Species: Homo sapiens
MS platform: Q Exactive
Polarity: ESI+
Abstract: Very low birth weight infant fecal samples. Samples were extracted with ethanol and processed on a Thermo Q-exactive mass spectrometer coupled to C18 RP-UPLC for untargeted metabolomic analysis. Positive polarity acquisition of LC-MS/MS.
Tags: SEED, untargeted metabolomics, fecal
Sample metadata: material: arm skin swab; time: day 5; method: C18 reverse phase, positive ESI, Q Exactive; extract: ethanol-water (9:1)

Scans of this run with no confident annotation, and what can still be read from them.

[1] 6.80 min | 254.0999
86.060|2%,87.044|60% [C4H7O2+ loss of C6H10NNaO3],88.047|2%,101.060|2%,172.097|100% [C8H14NO3+ loss of C2H3NaO2],173.101|9%,186.113|4%,194.079|6% [C8H13NNaO3+ loss of C2H4O2],254.100|12% [precursor]
Result: [M+Na]+ of C10H17NO5; best candidate, uncertain: 2-[acetyl(2-acetyloxyethyl)amino]ethyl acetate, CC(=O)OCCN(CCOC(C)=O)C(C)=O. (p = 0.65).
Structure candidates for C10H17NO5 [M+Na]+, most likely first: 2-[acetyl(2-acetyloxyethyl)amino]ethyl acetate, CC(=O)OCCN(CCOC(C)=O)C(C)=O: 0.65; not listed: 0.35

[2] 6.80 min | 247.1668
73.029|7%,83.061|1%,85.065|1%,86.060|1%,87.044|45%,88.047|2%,90.977|1%,101.060|22%,107.967|1%,124.087|100% [C6H10N3+ loss of C6H9N3],125.090|7%,130.087|2%,148.087|1%,162.997|2%,165.114|2%,172.097|16%,186.113|9%,206.141|1%,247.167|1% [precursor]
Result: Ion formula probably C12H19N6+. The call may need more than this one scan. (p = 0.76)

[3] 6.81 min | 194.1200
54.024|1%,58.066|15% [C3H8N+ loss of C8H8O2],59.050|2%,87.044|11% [C4H7O2+ loss of C7H9N],89.060|20%,99.055|2%,107.049|1%,112.051|2%,133.086|5%,135.044|56% [C8H7O2+ loss of C3H9N],135.091|2%,135.117|2% [C10H15+ loss of CHNO2],136.048|3%,136.087|5%,152.118|3%,153.064|1%,153.077|1%,194.117|100% [precursor]
Result: Likely formula C11H15NO2 ([M+H]+, ion C11H16NO2+). (p = 0.81).
Structure candidates for C11H15NO2 [M+H]+, most likely first: Butyl 4-aminobenzoate, CCCCOC(=O)c1ccc(N)cc1: 0.20; pentyl pyridine-4-carboxylate, CCCCCOC(=O)c1ccncc1: 0.04; not listed: 0.76

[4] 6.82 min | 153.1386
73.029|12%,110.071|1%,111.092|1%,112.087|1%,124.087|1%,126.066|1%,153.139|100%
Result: Ion formula probably C9H17N2+.

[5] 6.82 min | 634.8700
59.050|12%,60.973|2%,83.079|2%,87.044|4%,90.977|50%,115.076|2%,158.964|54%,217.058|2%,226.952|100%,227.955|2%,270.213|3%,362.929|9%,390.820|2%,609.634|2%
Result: Likely inorganic or metal-containing ion. (p = 0.80)

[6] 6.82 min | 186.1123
57.034|4% [C3H5O+ loss of C6H11NO2],60.045|7% [C2H6NO+ loss of C7H10O2],86.060|4%,87.044|22% [C4H7O2+ loss of C5H9NO],88.022|5%,100.076|1%,101.060|100% [C5H9O2+ loss of C4H7NO],102.063|4%,114.956|4%,115.964|4%,116.952|3%,116.972|7%,117.980|8%,118.967|1%,119.975|6%,121.966|13%,126.092|2%,132.967|4%,134.963|2%,144.982|3%,161.970|2%,186.113|28% [precursor]
Result: Ion formula probably C9H16NO3+. (p = 0.63)

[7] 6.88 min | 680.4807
57.070|21% [C4H9+],59.050|4%,76.936|2%,86.888|2%,116.926|2%,118.892|2%,327.079|13% [C18H16O4P+],383.141|40% [C22H24O4P+],384.145|3%,439.204|60% [C26H32O4P+],440.206|14%,495.267|100% [C30H40O4P+ loss of C12H27N],496.269|29%,551.329|46% [C34H48O4P+ loss of C8H19N],552.332|12%,607.391|38% [C38H56O4P+ loss of C4H11N],608.396|13%,663.450|18%,664.458|11%
Result: [M+NH4]+ of C42H63O4P, probably Tris(2,4-di-tert-butylphenyl)phosphate, CC(C)(C)c1ccc(OP(=O)(Oc2ccc(C(C)(C)C)cc2C(C)(C)C)Oc2ccc(C(C)(C)C)cc2C(C)(C)C)c(C(C)(C)C)c1. (p = 0.86).
Structure candidates for C42H63O4P [M+NH4]+, most likely first: Tris(2,4-di-tert-butylphenyl)phosphate, CC(C)(C)c1ccc(OP(=O)(Oc2ccc(C(C)(C)C)cc2C(C)(C)C)Oc2ccc(C(C)(C)C)cc2C(C)(C)C)c(C(C)(C)C)c1: 0.86; not listed: 0.14

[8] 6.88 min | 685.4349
57.034|5% [C3H5O+],59.050|27% [C3H7O+],107.967|5%,269.965|4%,308.264|6%,462.766|4%,685.436|100% [precursor]
Result: [M+Na]+ of C42H63O4P, probably Tris(2,4-di-tert-butylphenyl)phosphate, CC(C)(C)c1ccc(OP(=O)(Oc2ccc(C(C)(C)C)cc2C(C)(C)C)Oc2ccc(C(C)(C)C)cc2C(C)(C)C)c(C(C)(C)C)c1. Likely class: Organic phosphoric acids and derivatives. Another ion of the same compound would help confirm this. (p = 0.80)

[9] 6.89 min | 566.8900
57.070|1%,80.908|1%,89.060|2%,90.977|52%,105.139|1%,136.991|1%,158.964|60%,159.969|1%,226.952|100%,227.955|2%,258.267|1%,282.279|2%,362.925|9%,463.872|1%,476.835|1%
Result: Likely inorganic or metal-containing ion. (p = 0.80)

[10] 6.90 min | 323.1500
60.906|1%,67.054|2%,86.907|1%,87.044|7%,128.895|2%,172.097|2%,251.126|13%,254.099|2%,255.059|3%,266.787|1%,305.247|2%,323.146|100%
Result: By mass alone: 87.044 C4H7O2+, 67.054 C5H7+. No formula scored well. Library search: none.

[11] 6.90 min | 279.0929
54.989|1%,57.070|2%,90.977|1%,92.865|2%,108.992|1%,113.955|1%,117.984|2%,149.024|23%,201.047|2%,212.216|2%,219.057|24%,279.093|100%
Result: Ion formula probably C18H16OP+. This scan alone may not settle the call.

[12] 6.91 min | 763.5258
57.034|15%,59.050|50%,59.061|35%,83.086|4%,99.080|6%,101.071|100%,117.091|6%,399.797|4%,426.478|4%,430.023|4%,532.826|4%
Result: The ion is C42H77NaO8P+. Another ion of the same compound would help confirm this.

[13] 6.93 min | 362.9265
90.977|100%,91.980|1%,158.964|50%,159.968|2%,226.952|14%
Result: Reads as salt cluster ion (C5H5O10Na6+). (p = 0.94)

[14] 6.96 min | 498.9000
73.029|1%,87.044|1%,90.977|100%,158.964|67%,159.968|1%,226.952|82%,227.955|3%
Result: Reads as salt cluster ion (C7H3O10F6Na6+). (p = 0.96)

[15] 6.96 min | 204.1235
62.982|1%,73.029|9% [C3H5O2+ loss of C6H13NO2],86.061|2%,87.044|100% [C4H7O2+ loss of C5H11NO2],88.047|4%,90.977|5%,101.060|4%,130.086|2%,135.003|1%,144.102|23% [C7H14NO2+ loss of C2H4O2],145.105|1%,158.081|7% [C7H12NO3+ loss of C2H6O],162.102|1%,162.998|6%,163.098|2%,204.124|16% [precursor]
Result: Ion formula probably C9H18NO4+. (p = 0.74)
